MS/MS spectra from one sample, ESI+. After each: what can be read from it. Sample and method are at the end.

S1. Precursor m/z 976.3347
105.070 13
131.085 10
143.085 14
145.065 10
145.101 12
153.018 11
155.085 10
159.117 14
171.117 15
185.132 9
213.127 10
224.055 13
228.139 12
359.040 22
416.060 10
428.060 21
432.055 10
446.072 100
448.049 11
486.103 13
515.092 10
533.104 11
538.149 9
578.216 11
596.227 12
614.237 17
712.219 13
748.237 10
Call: Small ions: 171.117 C13H15+, 159.117 C12H15+, 155.085 C12H11+, 145.101 C11H13+, 143.085 C11H11+, 131.085 C10H11+, 105.070 C8H9+. Retention time: 5.0 min.

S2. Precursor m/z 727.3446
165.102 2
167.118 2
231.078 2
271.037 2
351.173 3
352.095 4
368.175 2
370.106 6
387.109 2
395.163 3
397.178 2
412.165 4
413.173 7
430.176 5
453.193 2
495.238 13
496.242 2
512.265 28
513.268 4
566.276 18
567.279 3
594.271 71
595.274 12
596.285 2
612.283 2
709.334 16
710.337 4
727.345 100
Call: Candidate ion formulas, none certain: C38H51N2O12+, score 0.43. Neutral losses: H2O to 709.334. Retention time: 5.1 min.

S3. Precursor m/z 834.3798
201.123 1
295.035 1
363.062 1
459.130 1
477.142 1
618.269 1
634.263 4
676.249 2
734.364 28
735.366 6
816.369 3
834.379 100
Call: Tentative composition C43H53N7NaO9+. (p = 0.70). Retention time: 5.0 min.
Annotated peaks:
816.369 C43H51N7NaO8+ (loss of H2O)
834.379 C43H53N7NaO9+ (precursor)

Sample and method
Source: Streptomyces sp.
Instrument: Q Exactive
Sample: material: culture extract; medium: ISP-2 agar; extract: methanol; method: C18 reversed phase, positive mode DDA, Q Exactive; time: 14 days
Study: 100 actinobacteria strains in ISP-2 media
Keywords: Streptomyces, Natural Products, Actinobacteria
